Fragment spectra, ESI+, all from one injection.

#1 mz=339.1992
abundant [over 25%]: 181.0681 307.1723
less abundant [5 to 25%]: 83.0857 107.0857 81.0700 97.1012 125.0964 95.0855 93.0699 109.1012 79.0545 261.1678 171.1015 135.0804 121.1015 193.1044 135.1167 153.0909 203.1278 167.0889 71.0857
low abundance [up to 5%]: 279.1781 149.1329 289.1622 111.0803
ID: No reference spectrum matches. Ranked ion formulas (unconfirmed): C19H31O3S+ (score 0.86, explains 97%). Assuming C19H31O3S+: main product ions: 307.1723 C18H27O2S+, 279.1781 C17H27OS+, 261.1678 C17H25S+, 193.1044 C12H17S+, 181.0681 C10H13OS+, 171.1015 C9H15O3+, 167.0889 C10H15S+, 153.0909 C9H13O2+, 135.1167 C10H15+, 135.0804 C9H11O+, 125.0964 C8H13O+, 121.1015 C9H13+, 109.1012 C8H13+, 107.0857 C8H11+, 97.1012 C7H13+, 95.0855 C7H11+, 93.0699 C7H9+, 83.0857 C6H11+, 81.0700 C6H9+, 79.0545 C6H7+, 71.0857 C5H11+. Mass differences fit CH4O to 307.1723. Retention 10.4 min.

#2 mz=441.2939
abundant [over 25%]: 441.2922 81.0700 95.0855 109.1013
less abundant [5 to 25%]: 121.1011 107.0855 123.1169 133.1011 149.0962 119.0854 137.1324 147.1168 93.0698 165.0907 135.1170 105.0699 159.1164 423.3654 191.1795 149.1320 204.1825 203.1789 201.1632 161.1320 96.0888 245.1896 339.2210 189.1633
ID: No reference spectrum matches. No formula scored well. Small ions: 161.1320 C12H17+, 159.1164 C12H15+, 149.1320 C11H17+, 149.0962 C10H13O+, 147.1168 C11H15+, 137.1324 C10H17+, 135.1170 C10H15+, 133.1011 C10H13+, 123.1169 C9H15+, 121.1011 C9H13+, 119.0854 C9H11+, 109.1013 C8H13+, 107.0855 C8H11+, 105.0699 C8H9+, 95.0855 C7H11+, 93.0698 C7H9+, 81.0700 C6H9+. Retention 10.5 min.

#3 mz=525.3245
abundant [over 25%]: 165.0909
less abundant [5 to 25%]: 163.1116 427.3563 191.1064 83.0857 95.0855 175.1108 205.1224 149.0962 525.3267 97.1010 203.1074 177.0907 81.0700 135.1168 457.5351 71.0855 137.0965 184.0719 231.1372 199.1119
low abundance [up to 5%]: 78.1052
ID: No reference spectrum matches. No formula scored well. Small ions: 163.1116 C11H15O+, 149.0962 C10H13O+, 137.0965 C9H13O+, 135.1168 C10H15+, 97.1010 C7H13+, 95.0855 C7H11+, 83.0857 C6H11+, 81.0700 C6H9+, 71.0855 C5H11+. Retention 10.5 min.

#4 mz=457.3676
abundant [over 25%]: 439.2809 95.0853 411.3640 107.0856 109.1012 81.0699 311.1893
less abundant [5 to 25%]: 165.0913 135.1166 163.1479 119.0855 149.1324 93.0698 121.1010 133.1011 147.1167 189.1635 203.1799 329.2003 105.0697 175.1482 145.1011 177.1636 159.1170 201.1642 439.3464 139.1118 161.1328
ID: Ion C30H49O3+, likely [M+H]+ of C30H48O3; structure open. Retention 10.5 min.
Chance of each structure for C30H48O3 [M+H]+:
  Polpunonic acid, CC1C(=O)CCC2C1(C)CCC1C2(C)CCC2(C)C3CC(C)(C(=O)O)CCC3(C)CCC12C 8%
  Ursolic acid, CC1CCC2(C(=O)O)CCC3(C)C(=CCC4C5(C)CCC(O)C(C)(C)C5CCC43C)C2C1C 7%
  Betulinic Acid, C=C(C)C1CCC2(C(=O)O)CCC3(C)C(CCC4C5(C)CCC(O)C(C)(C)C5CCC43C)C12 7%
  C=C(C)C1CCC2(OC=O)CCC3(C)C(CCC4C5(C)CCC(O)C(C)(C)C5CCC43C)C12 7%
  Oleanolic acid, CC1(C)CCC2(C(=O)O)CCC3(C)C(=CCC4C5(C)CCC(O)C(C)(C)C5CCC43C)C2C1 6%
  none of these 65%
Fragment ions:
  m/z 81.0699 C6H9+
  m/z 93.0698 C7H9+
  m/z 95.0853 C7H11+
  m/z 105.0697 C8H9+
  m/z 107.0856 C8H11+
  m/z 109.1012 C8H13+
  m/z 119.0855 C9H11+
  m/z 121.1010 C9H13+
  m/z 133.1011 C10H13+
  m/z 135.1166 C10H15+
  m/z 139.1118 C9H15O+
  m/z 145.1011 C11H13+
  m/z 147.1167 C11H15+
  m/z 149.1324 C11H17+
  m/z 159.1170 C12H15+
  m/z 161.1328 C12H17+
  m/z 163.1479 C12H19+
  m/z 165.0913 C10H13O2+
  m/z 175.1482 C13H19+
  m/z 177.1636 C13H21+
  m/z 189.1635 C14H21+
  m/z 201.1642 C15H21+
  m/z 203.1799 C15H23+

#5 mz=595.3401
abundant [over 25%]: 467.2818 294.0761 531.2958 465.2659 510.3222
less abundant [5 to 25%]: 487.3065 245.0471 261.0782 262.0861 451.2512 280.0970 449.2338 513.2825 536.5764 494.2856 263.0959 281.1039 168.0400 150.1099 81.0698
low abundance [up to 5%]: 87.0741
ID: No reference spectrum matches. No formula scored well. Small ions: 168.0400 C6H6N3O3+, 81.0698 C6H9+. Retention 10.5 min.

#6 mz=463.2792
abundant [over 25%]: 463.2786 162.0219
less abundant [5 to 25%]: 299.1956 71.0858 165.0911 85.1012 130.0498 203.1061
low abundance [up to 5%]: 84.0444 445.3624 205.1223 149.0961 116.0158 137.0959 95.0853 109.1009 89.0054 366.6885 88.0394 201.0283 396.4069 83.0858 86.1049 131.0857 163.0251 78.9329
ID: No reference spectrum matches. No formula scored well. Small ions: 165.0911 C10H13O2+, 149.0961 C10H13O+, 137.0959 C9H13O+, 131.0857 C10H11+, 130.0498 C5H8NO3+, 109.1009 C8H13+, 95.0853 C7H11+, 88.0394 C3H6NO2+, 85.1012 C6H13+, 84.0444 C4H6NO+, 83.0858 C6H11+, 71.0858 C5H11+. Retention 10.6 min.

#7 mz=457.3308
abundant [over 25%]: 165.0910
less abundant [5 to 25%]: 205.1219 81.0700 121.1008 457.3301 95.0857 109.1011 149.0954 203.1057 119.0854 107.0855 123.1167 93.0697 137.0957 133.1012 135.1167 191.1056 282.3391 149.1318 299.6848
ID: [M+H]+ of C29H44O4; a weak lead is CC(=CCCC(C)=CCCC1(C)CCc2c(C)c(O)c(C)c(C)c2O1)CCC=C(CO)CO or something close to it. Likely class: Prenol lipids. Retention 10.8 min.
Chance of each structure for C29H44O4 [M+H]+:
  CC(=CCCC(C)=CCCC1(C)CCc2c(C)c(O)c(C)c(C)c2O1)CCC=C(CO)CO 15%
  CC(=CCCC1(C)CCc2c(C)c(O)c(C)c(C)c2O1)CCC=C(C)CCCC(C)C(=O)O (in silico) 5%
  none of these 80%
Fragment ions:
  m/z 81.0700 C6H9+
  m/z 93.0697 C7H9+
  m/z 95.0857 C7H11+
  m/z 107.0855 C8H11+
  m/z 109.1011 C8H13+
  m/z 119.0854 C9H11+
  m/z 121.1008 C9H13+
  m/z 123.1167 C9H15+
  m/z 133.1012 C10H13+
  m/z 135.1167 C10H15+
  m/z 137.0957 C9H13O+
  m/z 149.0954 C10H13O+
  m/z 149.1318 C11H17+
  m/z 165.0910 C10H13O2+
  m/z 191.1056 C12H15O2+
  m/z 203.1057 C13H15O2+
  m/z 205.1219 C13H17O2+
  m/z 457.3301 C29H45O4+ precursor

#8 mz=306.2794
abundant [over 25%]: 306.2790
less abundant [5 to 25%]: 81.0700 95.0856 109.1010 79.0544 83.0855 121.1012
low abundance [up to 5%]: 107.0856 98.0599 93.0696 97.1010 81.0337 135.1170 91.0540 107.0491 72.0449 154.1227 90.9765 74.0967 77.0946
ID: Ion C20H36NO+, likely [M+H]+ of C20H35NO; structure open. Retention 10.8 min.
Fragment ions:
  m/z 72.0449 C3H6NO+
  m/z 74.0967 C4H12N+
  m/z 79.0544 C6H7+
  m/z 81.0337 C5H5O+
  m/z 81.0700 C6H9+
  m/z 83.0855 C6H11+
  m/z 91.0540 C7H7+
  m/z 93.0696 C7H9+
  m/z 95.0856 C7H11+
  m/z 97.1010 C7H13+
  m/z 98.0599 C5H8NO+
  m/z 107.0491 C7H7O+
  m/z 107.0856 C8H11+
  m/z 109.1010 C8H13+
  m/z 121.1012 C9H13+
  m/z 135.1170 C10H15+
  m/z 154.1227 C9H16NO+
  m/z 306.2790 C20H36NO+ precursor

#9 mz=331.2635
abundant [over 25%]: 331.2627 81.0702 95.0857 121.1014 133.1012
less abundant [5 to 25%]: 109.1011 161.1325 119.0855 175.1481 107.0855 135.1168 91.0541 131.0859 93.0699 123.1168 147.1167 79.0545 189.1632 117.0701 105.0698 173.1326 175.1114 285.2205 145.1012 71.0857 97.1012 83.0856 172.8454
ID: Tentatively the lipid FA 22:4;O (C22H36O3, [M+H-H2O]+). Retention 10.9 min.
Fragment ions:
  m/z 71.0857 C5H11+
  m/z 79.0545 C6H7+
  m/z 81.0702 C6H9+
  m/z 83.0856 C6H11+
  m/z 91.0541 C7H7+
  m/z 93.0699 C7H9+
  m/z 95.0857 C7H11+
  m/z 97.1012 C7H13+
  m/z 105.0698 C8H9+
  m/z 107.0855 C8H11+
  m/z 109.1011 C8H13+
  m/z 117.0701 C9H9+
  m/z 119.0855 C9H11+
  m/z 121.1014 C9H13+
  m/z 123.1168 C9H15+
  m/z 131.0859 C10H11+
  m/z 133.1012 C10H13+
  m/z 135.1168 C10H15+
  m/z 145.1012 C11H13+
  m/z 147.1167 C11H15+
  m/z 161.1325 C12H17+
  m/z 173.1326 C13H17+
  m/z 175.1114 C12H15O+
  m/z 175.1481 C13H19+
  m/z 189.1632 C14H21+
  m/z 285.2205 C20H29O+
  m/z 331.2627 C22H35O2+ precursor

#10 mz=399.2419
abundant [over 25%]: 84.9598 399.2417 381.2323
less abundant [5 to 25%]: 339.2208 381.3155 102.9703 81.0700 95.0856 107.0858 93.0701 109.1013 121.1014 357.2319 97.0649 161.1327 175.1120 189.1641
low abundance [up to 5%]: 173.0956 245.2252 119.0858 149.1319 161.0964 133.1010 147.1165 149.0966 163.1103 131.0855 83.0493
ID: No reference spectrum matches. No formula scored well. Mass differences fit C2H4O2 to 339.2208. Small ions: 161.1327 C12H17+, 121.1014 C9H13+, 109.1013 C8H13+, 107.0858 C8H11+, 97.0649 C6H9O+, 95.0856 C7H11+, 93.0701 C7H9+, 81.0700 C6H9+. Retention 10.9 min.

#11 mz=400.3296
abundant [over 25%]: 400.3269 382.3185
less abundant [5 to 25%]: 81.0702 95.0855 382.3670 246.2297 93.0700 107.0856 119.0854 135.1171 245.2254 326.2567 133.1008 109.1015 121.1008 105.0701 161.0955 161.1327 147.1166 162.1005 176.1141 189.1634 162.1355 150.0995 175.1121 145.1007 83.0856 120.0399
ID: The ion is C27H43O2+. The selected precursor is its M+1 isotope peak. Retention 11.0 min.

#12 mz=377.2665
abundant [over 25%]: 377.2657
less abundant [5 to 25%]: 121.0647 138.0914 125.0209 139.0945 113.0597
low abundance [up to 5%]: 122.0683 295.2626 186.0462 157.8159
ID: Ion C21H38NaO4+, likely [M+Na]+ of C21H38O4; structure open. Another ion of the same compound would help confirm this. Retention 11.0 min.
Fragment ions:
  m/z 113.0597 C6H9O2+
  m/z 121.0647 C8H9O+
  m/z 125.0209 C4H6NaO3+
  m/z 295.2626 C19H35O2+
  m/z 377.2657 C21H38NaO4+ precursor

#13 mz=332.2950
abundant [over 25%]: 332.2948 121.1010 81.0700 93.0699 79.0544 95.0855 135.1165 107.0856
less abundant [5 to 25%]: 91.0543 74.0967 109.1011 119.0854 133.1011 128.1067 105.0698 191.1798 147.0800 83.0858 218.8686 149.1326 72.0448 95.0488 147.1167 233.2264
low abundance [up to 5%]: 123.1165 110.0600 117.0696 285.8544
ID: Tentatively the lipid FA 18:4 amide of isobutylamine (C22H37NO, [M+H]+). Retention 11.1 min.
Fragment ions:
  m/z 72.0448 C3H6NO+
  m/z 74.0967 C4H12N+
  m/z 79.0544 C6H7+
  m/z 81.0700 C6H9+
  m/z 83.0858 C6H11+
  m/z 91.0543 C7H7+
  m/z 93.0699 C7H9+
  m/z 95.0488 C6H7O+
  m/z 95.0855 C7H11+
  m/z 105.0698 C8H9+
  m/z 107.0856 C8H11+
  m/z 109.1011 C8H13+
  m/z 110.0600 C6H8NO+
  m/z 117.0696 C9H9+
  m/z 119.0854 C9H11+
  m/z 121.1010 C9H13+
  m/z 123.1165 C9H15+
  m/z 128.1067 C7H14NO+
  m/z 133.1011 C10H13+
  m/z 135.1165 C10H15+
  m/z 147.0800 C10H11O+
  m/z 147.1167 C11H15+
  m/z 149.1326 C11H17+
  m/z 191.1798 C14H23+
  m/z 233.2264 C17H29+
  m/z 332.2948 C22H38NO+ precursor

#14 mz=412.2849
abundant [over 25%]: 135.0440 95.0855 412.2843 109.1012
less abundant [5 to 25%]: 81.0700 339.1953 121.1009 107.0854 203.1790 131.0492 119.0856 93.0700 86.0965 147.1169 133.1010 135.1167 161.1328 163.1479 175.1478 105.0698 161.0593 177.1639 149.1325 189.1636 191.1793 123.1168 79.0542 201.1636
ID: Ion formula probably C26H38NO3+. The call may need more than this one scan. Retention 11.2 min.
Fragment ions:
  m/z 79.0542 C6H7+
  m/z 81.0700 C6H9+
  m/z 86.0965 C5H12N+
  m/z 93.0700 C7H9+
  m/z 95.0855 C7H11+
  m/z 105.0698 C8H9+
  m/z 107.0854 C8H11+
  m/z 109.1012 C8H13+
  m/z 119.0856 C9H11+
  m/z 121.1009 C9H13+
  m/z 123.1168 C9H15+
  m/z 131.0492 C9H7O+
  m/z 133.1010 C10H13+
  m/z 135.0440 C8H7O2+
  m/z 135.1167 C10H15+
  m/z 147.1169 C11H15+
  m/z 149.1325 C11H17+
  m/z 161.0593 C10H9O2+
  m/z 161.1328 C12H17+
  m/z 163.1479 C12H19+
  m/z 175.1478 C13H19+
  m/z 177.1639 C13H21+
  m/z 189.1636 C14H21+
  m/z 191.1793 C14H23+
  m/z 201.1636 C15H21+
  m/z 203.1790 C15H23+
  m/z 339.1953 C22H27O3+
  m/z 412.2843 C26H38NO3+ precursor

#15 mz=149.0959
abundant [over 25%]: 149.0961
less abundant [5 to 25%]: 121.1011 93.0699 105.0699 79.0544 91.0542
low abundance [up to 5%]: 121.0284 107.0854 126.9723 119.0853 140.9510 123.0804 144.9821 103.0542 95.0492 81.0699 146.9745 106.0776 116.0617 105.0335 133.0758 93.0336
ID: Ion C10H13O+, likely [M+H]+ of C10H12O; structure open. Retention 11.2 min.
Chance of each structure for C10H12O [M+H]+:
  Mesitaldehyde, Cc1cc(C)c(C=O)c(C)c1 5%
  Cuminaldehyde, CC(C)c1ccc(C=O)cc1 3%
  2,4,5-trimethylbenzaldehyde, Cc1cc(C)c(C=O)cc1C 3%
  none of these 89%
Fragment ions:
  m/z 79.0544 C6H7+
  m/z 81.0699 C6H9+
  m/z 91.0542 C7H7+
  m/z 93.0699 C7H9+
  m/z 95.0492 C6H7O+
  m/z 103.0542 C8H7+
  m/z 105.0335 C7H5O+
  m/z 105.0699 C8H9+
  m/z 107.0854 C8H11+
  m/z 119.0853 C9H11+
  m/z 121.1011 C9H13+
  m/z 123.0804 C8H11O+
  m/z 149.0961 C10H13O+ precursor

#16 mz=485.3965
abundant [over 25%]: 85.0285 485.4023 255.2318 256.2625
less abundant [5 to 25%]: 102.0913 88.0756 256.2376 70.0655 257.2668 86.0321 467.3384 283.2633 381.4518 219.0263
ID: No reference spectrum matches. Ranked ion formulas (unconfirmed): C27H53N2O5+ (score 0.25, explains 66%). Small ions: 102.0913 C5H12NO+, 88.0756 C4H10NO+, 85.0285 C4H5O2+, 70.0655 C4H8N+. Retention 11.2 min.

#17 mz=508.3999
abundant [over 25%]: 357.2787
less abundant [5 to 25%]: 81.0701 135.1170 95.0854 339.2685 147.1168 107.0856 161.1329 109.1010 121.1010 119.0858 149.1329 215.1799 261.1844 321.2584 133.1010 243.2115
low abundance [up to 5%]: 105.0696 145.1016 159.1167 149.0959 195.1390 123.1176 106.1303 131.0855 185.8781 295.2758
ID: Ion C30H54NO5+, likely [M+NH4]+ of C30H50O5; structure open. Much of the strong signal is not assigned to this ion. Retention 11.2 min.

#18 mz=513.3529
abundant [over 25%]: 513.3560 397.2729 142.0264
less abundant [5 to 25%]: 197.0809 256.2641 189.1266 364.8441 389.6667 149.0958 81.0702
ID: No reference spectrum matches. No formula scored well. Small ions: 149.0958 C10H13O+, 81.0702 C6H9+. Retention 11.2 min.

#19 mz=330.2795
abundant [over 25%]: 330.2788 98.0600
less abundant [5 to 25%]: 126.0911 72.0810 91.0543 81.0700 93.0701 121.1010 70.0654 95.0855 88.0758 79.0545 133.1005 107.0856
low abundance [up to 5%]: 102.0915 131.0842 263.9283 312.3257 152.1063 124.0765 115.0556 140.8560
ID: Tentatively the lipid FA 18:4 amide of pyrrolidine (C22H35NO, [M+H]+). Retention 11.3 min.
Fragment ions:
  m/z 70.0654 C4H8N+
  m/z 72.0810 C4H10N+
  m/z 79.0545 C6H7+
  m/z 81.0700 C6H9+
  m/z 88.0758 C4H10NO+
  m/z 91.0543 C7H7+
  m/z 93.0701 C7H9+
  m/z 95.0855 C7H11+
  m/z 98.0600 C5H8NO+
  m/z 102.0915 C5H12NO+
  m/z 107.0856 C8H11+
  m/z 121.1010 C9H13+
  m/z 124.0765 C7H10NO+
  m/z 126.0911 C7H12NO+
  m/z 133.1005 C10H13+
  m/z 152.1063 C9H14NO+
  m/z 330.2788 C22H36NO+ precursor

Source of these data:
Organisms in the study include: Homo sapiens, Solanum lycopersicum
Mass spectrometer: Q Exactive
Preparation in this study: Extraction in 70/30 MeOH/water, Oasis HLB SPE, resuspended with amitriptyline internal standard. UHPLC Kinetex C18 or C18 polar column, water/acetonitrile with formic acid, Q Exactive positive mode, data-dependent MS2.
Extract: 70/30 methanol/water, SPE
Group: mixture percent fecal 1_fecal 2_tomato_serum: 0_75_0_25
Method: C18-polar chromatography, positive mode, Q Exactive
Material: mixture of extracts
Dataset: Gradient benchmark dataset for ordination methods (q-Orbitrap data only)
Keywords: non-targeted LC-MS/MS, metabolomics, Benchmarking dataset, Gradient benchmarking dataset
Repository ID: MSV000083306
